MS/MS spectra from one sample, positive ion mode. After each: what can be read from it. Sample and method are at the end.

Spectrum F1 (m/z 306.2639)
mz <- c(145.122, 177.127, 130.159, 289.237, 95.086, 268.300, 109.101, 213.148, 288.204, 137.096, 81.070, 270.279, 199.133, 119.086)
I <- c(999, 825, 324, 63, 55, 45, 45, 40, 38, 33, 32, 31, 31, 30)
annotation <- c("C8H17O2+", NA, NA, "C16H33O4+ (loss of NH3)", "C7H11+", NA, "C8H13+", NA, NA, NA, NA, NA, NA, NA)
Annotation?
Tentative composition C16H36NO4+. A better scan would help confirm this. (p = 0.74). Retention 9.5 min.

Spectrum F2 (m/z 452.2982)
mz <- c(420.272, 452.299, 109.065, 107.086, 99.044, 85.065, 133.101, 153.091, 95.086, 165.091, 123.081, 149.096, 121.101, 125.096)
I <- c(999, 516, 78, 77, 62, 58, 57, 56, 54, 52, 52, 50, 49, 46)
annotation <- c("C22H39NNaO5+ (loss of CH4O)", "C23H43NNaO6+ precursor", "C7H9O+", "C8H11+", "C5H7O2+", "C5H9O+", "C10H13+", "C9H13O2+", "C7H11+", "C10H13O2+", "C8H11O+", "C10H13O+", "C9H13+", "C8H13O+")
Which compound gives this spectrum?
C23H43NNaO6+; most likely C23H43NO6 as [M+Na]+. No structure assigned. (p = 0.89). Retention 9.5 min.

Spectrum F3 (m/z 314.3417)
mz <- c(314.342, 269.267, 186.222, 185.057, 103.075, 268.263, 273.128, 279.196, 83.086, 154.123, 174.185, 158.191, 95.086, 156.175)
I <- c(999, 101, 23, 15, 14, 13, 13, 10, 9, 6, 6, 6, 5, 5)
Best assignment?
Tentative composition C20H44NO+. A better scan would help confirm this. Retention 9.5 min.

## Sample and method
Source given for the study: environmental samples
Acquired on: Q Exactive
Study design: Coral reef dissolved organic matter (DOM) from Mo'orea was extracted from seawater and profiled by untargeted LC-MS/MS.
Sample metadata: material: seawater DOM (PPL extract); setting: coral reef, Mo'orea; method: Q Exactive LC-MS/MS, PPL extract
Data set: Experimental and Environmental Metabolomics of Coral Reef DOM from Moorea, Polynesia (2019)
